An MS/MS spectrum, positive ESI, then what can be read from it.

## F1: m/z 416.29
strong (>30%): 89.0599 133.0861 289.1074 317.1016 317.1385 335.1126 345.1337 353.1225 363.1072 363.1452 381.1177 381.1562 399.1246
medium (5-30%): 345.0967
Fragments with one fitting formula: 133.0861 C6H13O3+, 89.0599 C4H9O2+. Retention 3.6 min.

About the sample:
Source given for the study: environmental samples
Acquired on: Q Exactive
Run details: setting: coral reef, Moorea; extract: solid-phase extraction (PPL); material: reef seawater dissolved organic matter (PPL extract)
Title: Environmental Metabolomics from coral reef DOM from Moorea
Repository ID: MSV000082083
